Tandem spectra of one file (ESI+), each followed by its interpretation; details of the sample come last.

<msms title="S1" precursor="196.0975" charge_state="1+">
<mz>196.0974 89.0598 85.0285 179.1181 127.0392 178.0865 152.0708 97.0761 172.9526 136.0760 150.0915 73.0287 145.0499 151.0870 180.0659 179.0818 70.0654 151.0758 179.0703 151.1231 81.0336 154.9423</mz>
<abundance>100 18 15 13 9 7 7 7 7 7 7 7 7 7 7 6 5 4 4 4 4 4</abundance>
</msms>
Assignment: Precursor loses H2O to 178.0865, CH3NO to 151.0758, CH2O2 to 150.0915, C2H4O2 to 136.0760. Small ions: 152.0708 C8H10NO2+, 151.0870 C8H11N2O+, 151.0758 C9H11O2+, 150.0915 C9H12NO+, 136.0760 C8H10NO+, 127.0392 C6H7O3+, 89.0598 C4H9O2+, 85.0285 C4H5O2+, 81.0336 C5H5O+, 73.0287 C3H5O2+, 70.0654 C4H8N+. Formula: undetermined. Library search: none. RT = 0.8 min

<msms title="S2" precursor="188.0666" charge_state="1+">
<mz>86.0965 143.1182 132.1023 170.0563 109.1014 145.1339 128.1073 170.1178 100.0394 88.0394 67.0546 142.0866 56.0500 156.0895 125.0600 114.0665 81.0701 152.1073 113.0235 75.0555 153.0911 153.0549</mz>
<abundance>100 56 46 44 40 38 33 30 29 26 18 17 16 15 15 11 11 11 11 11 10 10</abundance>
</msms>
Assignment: Precursor loses H2O to 170.0563, C2H2O3 to 114.0665. Small ions: 170.0563 C6H8N3O3+, 125.0600 C7H9O2+, 114.0665 C4H8N3O+, 113.0235 C5H5O3+, 100.0394 C4H6NO2+, 88.0394 C3H6NO2+, 81.0701 C6H9+, 75.0555 C2H7N2O+, 67.0546 C5H7+, 56.0500 C3H6N+. Formula: undetermined. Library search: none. RT = 0.7 min

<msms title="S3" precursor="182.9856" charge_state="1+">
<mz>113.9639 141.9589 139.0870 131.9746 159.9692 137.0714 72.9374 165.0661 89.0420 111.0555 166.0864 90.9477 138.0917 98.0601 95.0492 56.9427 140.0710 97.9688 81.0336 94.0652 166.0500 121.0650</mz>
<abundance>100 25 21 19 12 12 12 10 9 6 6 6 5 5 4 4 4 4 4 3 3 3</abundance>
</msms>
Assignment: Likely iron adduct ion: FeC5H7N2O2+. Confidence 0.94. RT = 0.7 min

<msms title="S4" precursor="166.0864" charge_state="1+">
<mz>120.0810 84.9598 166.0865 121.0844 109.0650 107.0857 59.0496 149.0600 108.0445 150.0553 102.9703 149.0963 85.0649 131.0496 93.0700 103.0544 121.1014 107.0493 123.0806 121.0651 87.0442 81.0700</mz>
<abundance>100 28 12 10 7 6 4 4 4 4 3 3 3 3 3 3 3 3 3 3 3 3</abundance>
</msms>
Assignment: [M+H]+ of C9H11NO2, probably Phenylalanine, NC(Cc1ccccc1)C(=O)O. Confidence 0.81. RT = 0.7 min.
Structure candidates for C9H11NO2 [M+H]+, most likely first: Phenylalanine, NC(Cc1ccccc1)C(=O)O 0.81; not listed 0.19
Annotated peaks: 107.0857: C8H11+ loss of CHNO2; 109.0650: C7H9O+ loss of C2H3NO; 120.0810: C8H10N+ phenylalanine immonium; 166.0865: precursor

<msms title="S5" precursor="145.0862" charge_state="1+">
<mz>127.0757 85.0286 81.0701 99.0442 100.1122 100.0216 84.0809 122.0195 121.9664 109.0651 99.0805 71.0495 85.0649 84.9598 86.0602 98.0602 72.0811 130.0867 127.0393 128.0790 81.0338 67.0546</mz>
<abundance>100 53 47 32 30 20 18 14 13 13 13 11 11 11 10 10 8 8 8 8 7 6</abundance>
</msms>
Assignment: Precursor loses H2O to 127.0757, 2 H2O to 109.0651, C2H6O to 99.0442, CH2O2 + H2O to 81.0701. Small ions: 127.0757 C7H11O2+, 99.0805 C6H11O+, 99.0442 C5H7O2+, 98.0602 C5H8NO+, 86.0602 C4H8NO+, 85.0649 C5H9O+, 85.0286 C4H5O2+, 84.0809 C5H10N+, 81.0701 C6H9+, 72.0811 C4H10N+, 71.0495 C4H7O+, 67.0546 C5H7+. Formula: undetermined. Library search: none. RT = 0.7 min

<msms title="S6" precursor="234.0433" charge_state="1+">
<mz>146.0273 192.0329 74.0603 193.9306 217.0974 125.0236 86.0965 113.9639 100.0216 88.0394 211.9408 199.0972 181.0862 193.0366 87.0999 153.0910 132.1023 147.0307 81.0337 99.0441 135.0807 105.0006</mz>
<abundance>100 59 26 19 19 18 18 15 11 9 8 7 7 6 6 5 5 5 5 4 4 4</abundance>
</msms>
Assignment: C8H12NO5S+; most likely C8H11NO5S as [M+H]+. No structure assigned. Confidence 0.89. RT = 0.7 min.
Structure candidates for C8H11NO5S [M+H]+, most likely first: 3-acetyl-2-methyl-1,3-thiazolidine-2,4-dicarboxylic acid, CC(=O)N1C(C(=O)O)CSC1(C)C(=O)O 0.43; 3-acetylsulfanyl-2-(2-oxopropanoylamino)propanoic acid, CC(=O)SCC(NC(=O)C(C)=O)C(=O)O 0.04; not listed 0.53
Annotated peaks: 74.0603: C3H8NO+; 81.0337: C5H5O+; 86.0965: C5H12N+; 88.0394: C3H6NO2+; 100.0216: C4H6NS+; 113.9639: C3NO2S+; 125.0236: C6H5O3+; 146.0273: C5H8NO2S+ loss of C3H4O3; 192.0329: C6H10NO4S+ loss of C2H2O

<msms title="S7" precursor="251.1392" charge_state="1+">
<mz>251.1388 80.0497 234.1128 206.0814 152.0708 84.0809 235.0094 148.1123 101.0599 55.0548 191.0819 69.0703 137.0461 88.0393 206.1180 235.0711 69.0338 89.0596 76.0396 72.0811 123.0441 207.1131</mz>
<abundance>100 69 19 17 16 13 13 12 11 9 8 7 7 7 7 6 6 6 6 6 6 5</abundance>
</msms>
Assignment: Best ion formula, uncertain: C13H19N2O3+. This scan alone may not settle the call. Confidence 0.70. RT = 0.8 min.
Annotated peaks: 55.0548: C4H7+; 69.0338: C4H5O+; 69.0703: C5H9+; 72.0811: C4H10N+; 76.0396: C2H6NO2+; 80.0497: C5H6N+; 84.0809: C5H10N+; 88.0393: C3H6NO2+; 101.0599: C5H9O2+; 123.0441: C7H7O2+; 148.1123: C10H14N+; 152.0708: C8H10NO2+ loss of C5H9NO; 191.0819: C10H11N2O2+ loss of C3H8O; 206.0814: C11H12NO3+ loss of C2H7N; 206.1180: C12H16NO2+ loss of CH3NO; 207.1131: C11H15N2O2+ loss of C2H4O; 234.1128: C13H16NO3+ loss of NH3; 251.1388: precursor

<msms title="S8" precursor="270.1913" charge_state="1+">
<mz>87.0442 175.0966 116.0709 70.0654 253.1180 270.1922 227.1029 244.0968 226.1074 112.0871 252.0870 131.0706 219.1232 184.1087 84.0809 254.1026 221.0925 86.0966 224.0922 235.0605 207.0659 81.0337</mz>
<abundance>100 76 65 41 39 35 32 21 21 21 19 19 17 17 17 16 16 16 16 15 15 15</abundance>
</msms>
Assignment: Best ion formula, uncertain: C12H24N5O2+. This scan alone may not settle the call. RT = 0.7 min

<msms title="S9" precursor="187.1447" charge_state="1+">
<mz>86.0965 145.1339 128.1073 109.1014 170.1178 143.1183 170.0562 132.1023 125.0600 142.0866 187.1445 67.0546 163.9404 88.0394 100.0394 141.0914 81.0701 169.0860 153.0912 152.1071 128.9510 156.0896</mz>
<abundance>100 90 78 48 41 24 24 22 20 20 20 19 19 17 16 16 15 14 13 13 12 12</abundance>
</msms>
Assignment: C9H19N2O2+; most likely C9H18N2O2 as [M+H]+. No structure assigned. Confidence 0.73. RT = 0.7 min.
Annotated peaks: 67.0546: C5H7+; 81.0701: C6H9+; 86.0965: C5H12N+; 88.0394: C3H6NO2+ loss of C6H13N; 100.0394: C4H6NO2+ loss of C5H13N; 109.1014: C8H13+ loss of CH6N2O2; 128.1073: C7H14NO+ loss of C2H5NO; 132.1023: C6H14NO2+ loss of C3H5N; 141.0914: C8H13O2+ loss of CH6N2; 142.0866: C7H12NO2+ loss of C2H7N; 143.1183: C7H15N2O+ loss of C2H4O; 145.1339: C7H17N2O+ loss of C2H2O; 152.1071: C9H14NO+ loss of H2O + NH3; 170.1178: C9H16NO2+ loss of NH3; 187.1445: precursor

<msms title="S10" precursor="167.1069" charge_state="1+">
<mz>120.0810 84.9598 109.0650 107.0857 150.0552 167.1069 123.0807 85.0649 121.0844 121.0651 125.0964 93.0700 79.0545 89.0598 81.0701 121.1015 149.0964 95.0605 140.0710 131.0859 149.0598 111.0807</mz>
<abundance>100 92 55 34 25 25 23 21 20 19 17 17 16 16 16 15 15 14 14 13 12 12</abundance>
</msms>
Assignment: Precursor loses C2H2O to 125.0964, C2H6O to 121.0651, C2H4O2 to 107.0857, C6H6 to 89.0598. Small ions: 149.0964 C10H13O+, 125.0964 C8H13O+, 123.0807 C8H11O+, 121.1015 C9H13+, 121.0651 C8H9O+, 120.0810 C8H10N+, 111.0807 C7H11O+, 109.0650 C7H9O+, 107.0857 C8H11+, 95.0605 C5H7N2+, 93.0700 C7H9+, 89.0598 C4H9O2+, 85.0649 C5H9O+, 81.0701 C6H9+, 79.0545 C6H7+. Formula: undetermined. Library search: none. RT = 0.7 min

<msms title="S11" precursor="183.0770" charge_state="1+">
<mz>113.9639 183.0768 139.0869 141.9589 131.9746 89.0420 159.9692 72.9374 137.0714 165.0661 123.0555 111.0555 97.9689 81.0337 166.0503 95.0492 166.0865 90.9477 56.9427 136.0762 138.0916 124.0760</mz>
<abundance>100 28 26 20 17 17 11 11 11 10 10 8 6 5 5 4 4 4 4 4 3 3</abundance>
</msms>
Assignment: Best ion formula, uncertain: C8H11N2O3+. The call may need more than this one scan. Much of the strong signal is not assigned to this ion. RT = 0.6 min

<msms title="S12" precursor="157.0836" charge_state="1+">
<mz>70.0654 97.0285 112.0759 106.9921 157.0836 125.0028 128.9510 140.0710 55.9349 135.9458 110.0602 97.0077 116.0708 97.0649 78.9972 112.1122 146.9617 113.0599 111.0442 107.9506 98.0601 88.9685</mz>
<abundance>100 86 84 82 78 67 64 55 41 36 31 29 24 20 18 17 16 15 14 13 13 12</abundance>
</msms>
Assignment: Small ions: 116.0708 C5H10NO2+, 113.0599 C6H9O2+, 112.0759 C6H10NO+, 111.0442 C6H7O2+, 110.0602 C6H8NO+, 98.0601 C5H8NO+, 97.0285 C5H5O2+. Formula: undetermined. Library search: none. RT = 0.6 min

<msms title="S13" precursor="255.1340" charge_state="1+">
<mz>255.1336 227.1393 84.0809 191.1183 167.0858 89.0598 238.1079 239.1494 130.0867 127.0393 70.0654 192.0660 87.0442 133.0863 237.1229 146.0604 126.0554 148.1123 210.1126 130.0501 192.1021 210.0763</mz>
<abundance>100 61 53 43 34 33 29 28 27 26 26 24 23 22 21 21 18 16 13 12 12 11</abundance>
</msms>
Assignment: [M+H]+ of C12H18N2O4; best candidate, uncertain: pyrraline, NC(CCCCn1c(C=O)ccc1CO)C(=O)O. This scan alone may not settle the call. Confidence 0.58. RT = 0.7 min.
Structure candidates for C12H18N2O4 [M+H]+, most likely first: pyrraline, NC(CCCCn1c(C=O)ccc1CO)C(=O)O 0.58; not listed 0.42
Annotated peaks: 70.0654: C4H8N+; 84.0809: C5H10N+; 87.0442: C4H7O2+; 89.0598: C4H9O2+; 126.0554: C6H8NO2+; 127.0393: C6H7O3+; 130.0501: C5H8NO3+; 130.0867: C6H12NO2+; 133.0863: C6H13O3+; 146.0604: C9H8NO+; 148.1123: C10H14N+; 191.1183: C11H15N2O+ loss of CH2O2 + H2O; 192.0660: C10H10NO3+ loss of C2H9NO; 192.1021: C11H14NO2+ loss of CH5NO2; 210.0763: C10H12NO4+ loss of C2H7N; 210.1126: C11H16NO3+ loss of CH3NO; 227.1393: C11H19N2O3+ loss of CO; 237.1229: C12H17N2O3+ loss of H2O; 238.1079: C12H16NO4+ loss of NH3; 255.1336: precursor

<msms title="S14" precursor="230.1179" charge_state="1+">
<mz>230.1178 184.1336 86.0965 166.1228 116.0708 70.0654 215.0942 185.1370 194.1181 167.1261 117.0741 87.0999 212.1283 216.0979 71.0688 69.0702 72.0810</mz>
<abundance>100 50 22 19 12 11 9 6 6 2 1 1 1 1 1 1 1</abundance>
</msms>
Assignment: C14H16NO2+; most likely C14H15NO2 as [M+H]+. No structure assigned. RT = 0.8 min

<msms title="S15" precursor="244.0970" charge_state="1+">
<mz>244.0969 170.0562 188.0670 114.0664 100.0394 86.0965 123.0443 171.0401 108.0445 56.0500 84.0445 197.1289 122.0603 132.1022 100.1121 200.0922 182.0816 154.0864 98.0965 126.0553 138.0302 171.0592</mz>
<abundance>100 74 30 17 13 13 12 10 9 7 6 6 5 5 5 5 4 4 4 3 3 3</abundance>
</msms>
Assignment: The ion is C14H14NO3+. This scan alone may not settle the call. RT = 0.6 min

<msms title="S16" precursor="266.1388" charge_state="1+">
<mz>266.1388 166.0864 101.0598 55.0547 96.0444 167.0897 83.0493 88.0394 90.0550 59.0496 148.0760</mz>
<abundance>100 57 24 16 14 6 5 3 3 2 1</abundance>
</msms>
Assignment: Best ion formula, uncertain: C14H20NO4+. Confidence 0.83. RT = 0.7 min.
Annotated peaks: 55.0547: C4H7+; 59.0496: C3H7O+; 83.0493: C5H7O+; 88.0394: C3H6NO2+; 90.0550: C3H8NO2+; 96.0444: C5H6NO+; 101.0598: C5H9O2+; 166.0864: C9H12NO2+; 266.1388: precursor

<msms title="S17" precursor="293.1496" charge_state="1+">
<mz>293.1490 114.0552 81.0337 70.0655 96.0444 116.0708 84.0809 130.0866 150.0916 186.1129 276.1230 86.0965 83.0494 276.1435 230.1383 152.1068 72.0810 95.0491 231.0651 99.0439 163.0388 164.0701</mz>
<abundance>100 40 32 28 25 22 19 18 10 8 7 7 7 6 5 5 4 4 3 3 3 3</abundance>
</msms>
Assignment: C15H21N2O4+; most likely C15H20N2O4 as [M+H]+. No structure assigned. This scan alone may not settle the call. Confidence 0.76. RT = 0.8 min.
Annotated peaks: 70.0655: C4H8N+; 72.0810: C4H10N+; 81.0337: C5H5O+; 83.0494: C5H7O+; 84.0809: C5H10N+; 86.0965: C5H12N+; 95.0491: C6H7O+; 96.0444: C5H6NO+; 99.0439: C5H7O2+; 114.0552: C5H8NO2+; 116.0708: C5H10NO2+; 130.0866: C6H12NO2+; 150.0916: C9H12NO+; 152.1068: C9H14NO+; 163.0388: C9H7O3+; 164.0701: C9H10NO2+; 186.1129: C9H16NO3+; 276.1230: C15H18NO4+ loss of NH3; 293.1490: precursor

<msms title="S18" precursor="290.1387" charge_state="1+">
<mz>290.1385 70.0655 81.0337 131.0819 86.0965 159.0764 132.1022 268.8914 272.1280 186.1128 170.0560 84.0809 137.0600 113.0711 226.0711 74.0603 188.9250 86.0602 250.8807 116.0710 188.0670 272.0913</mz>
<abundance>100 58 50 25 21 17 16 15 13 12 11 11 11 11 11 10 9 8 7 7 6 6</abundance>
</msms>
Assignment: Best ion formula, uncertain: C16H20NO4+. This scan alone may not settle the call. Confidence 0.78. RT = 0.7 min.
Annotated peaks: 70.0655: C4H8N+; 74.0603: C3H8NO+; 81.0337: C5H5O+; 84.0809: C5H10N+; 86.0602: C4H8NO+; 86.0965: C5H12N+; 116.0710: C5H10NO2+; 132.1022: C6H14NO2+; 137.0600: C8H9O2+; 186.1128: C9H16NO3+; 272.1280: C16H18NO3+ loss of H2O; 290.1385: precursor

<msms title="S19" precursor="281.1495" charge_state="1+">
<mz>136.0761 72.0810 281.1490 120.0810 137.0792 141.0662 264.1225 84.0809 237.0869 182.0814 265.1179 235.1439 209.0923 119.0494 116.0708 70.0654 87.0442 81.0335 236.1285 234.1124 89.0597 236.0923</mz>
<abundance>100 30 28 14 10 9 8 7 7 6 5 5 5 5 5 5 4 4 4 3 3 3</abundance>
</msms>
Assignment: Tentatively Val-Tyr, CC(C)C(N)C(=O)NC(Cc1ccc(O)cc1)C(=O)O or a related isomer (C14H20N2O4, [M+H]+). Class: Carboxylic acids and derivatives. Confidence 0.66. RT = 0.6 min.
Structure candidates for C14H20N2O4 [M+H]+, most likely first: Val-Tyr, CC(C)C(N)C(=O)NC(Cc1ccc(O)cc1)C(=O)O 0.21; Tyrosyl-Valine, CC(C)C(NC(=O)C(N)Cc1ccc(O)cc1)C(=O)O 0.05; not listed 0.74
Annotated peaks: 70.0654: C4H8N+; 72.0810: C4H10N+; 81.0335: C5H5O+; 84.0809: C5H10N+; 87.0442: C4H7O2+; 116.0708: C5H10NO2+; 119.0494: C8H7O+; 120.0810: C8H10N+; 136.0761: C8H10NO+; 141.0662: C6H9N2O2+; 182.0814: C9H12NO3+ loss of C5H9NO; 209.0923: C10H13N2O3+ loss of C4H8O; 235.1439: C13H19N2O2+ loss of CH2O2; 237.0869: C11H13N2O4+ loss of C3H8; 264.1225: C14H18NO4+ loss of NH3; 265.1179: C13H17N2O4+ loss of CH4; 281.1490: precursor

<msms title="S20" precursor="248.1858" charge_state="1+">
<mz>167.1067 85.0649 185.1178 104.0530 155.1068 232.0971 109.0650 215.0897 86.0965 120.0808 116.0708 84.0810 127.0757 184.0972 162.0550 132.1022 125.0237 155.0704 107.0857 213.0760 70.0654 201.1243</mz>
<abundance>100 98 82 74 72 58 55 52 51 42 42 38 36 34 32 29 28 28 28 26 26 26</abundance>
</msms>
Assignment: Best ion formula, uncertain: C12H26NO4+. Confidence 0.83. RT = 0.7 min.
Annotated peaks: 70.0654: C4H8N+; 84.0810: C5H10N+; 85.0649: C5H9O+; 86.0965: C5H12N+; 107.0857: C8H11+; 109.0650: C7H9O+; 116.0708: C5H10NO2+; 120.0808: C8H10N+; 127.0757: C7H11O2+; 132.1022: C6H14NO2+; 155.1068: C9H15O2+ loss of C3H11NO2; 167.1067: C10H15O2+ loss of C2H11NO2; 185.1178: C10H17O3+ loss of C2H9NO

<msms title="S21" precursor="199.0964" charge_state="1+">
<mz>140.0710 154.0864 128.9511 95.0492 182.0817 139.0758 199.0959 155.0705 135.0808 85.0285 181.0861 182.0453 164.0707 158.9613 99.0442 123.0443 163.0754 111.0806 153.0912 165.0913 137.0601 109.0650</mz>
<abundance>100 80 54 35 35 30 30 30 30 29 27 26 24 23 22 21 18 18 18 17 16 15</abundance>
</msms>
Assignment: Precursor loses H2O to 181.0861, 2 H2O to 163.0754, C2H4O2 to 139.0758, CH2O2 + H2O to 135.0808. Small ions: 155.0705 C8H11O3+, 154.0864 C8H12NO2+, 140.0710 C7H10NO2+, 139.0758 C8H11O2+, 137.0601 C8H9O2+, 135.0808 C9H11O+, 123.0443 C7H7O2+, 111.0806 C7H11O+, 109.0650 C7H9O+, 99.0442 C5H7O2+, 95.0492 C6H7O+, 85.0285 C4H5O2+. Formula: undetermined. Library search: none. RT = 0.7 min

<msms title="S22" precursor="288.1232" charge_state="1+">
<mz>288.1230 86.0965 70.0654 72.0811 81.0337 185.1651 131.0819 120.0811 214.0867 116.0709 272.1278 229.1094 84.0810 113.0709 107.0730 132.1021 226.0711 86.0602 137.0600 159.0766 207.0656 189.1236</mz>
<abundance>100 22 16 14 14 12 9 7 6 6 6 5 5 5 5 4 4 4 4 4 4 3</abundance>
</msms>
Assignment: Best ion formula, uncertain: C16H18NO4+. This ion alone may not settle the call. Confidence 0.66. RT = 0.7 min.
Annotated peaks: 70.0654: C4H8N+; 72.0811: C4H10N+; 81.0337: C5H5O+; 84.0810: C5H10N+; 86.0602: C4H8NO+; 86.0965: C5H12N+; 107.0730: C7H9N+•; 116.0709: C5H10NO2+; 120.0811: C8H10N+; 137.0600: C8H9O2+; 207.0656: C11H11O4+ loss of C5H7N; 214.0867: C13H12NO2+ loss of C3H6O2; 229.1094: C14H15NO2+•; 288.1230: precursor

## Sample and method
Sample origin: Homo sapiens
Instrument: Q Exactive
Study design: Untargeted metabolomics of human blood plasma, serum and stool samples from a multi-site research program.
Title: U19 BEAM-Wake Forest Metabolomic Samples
Tags: Serum, Plasma, Fecal
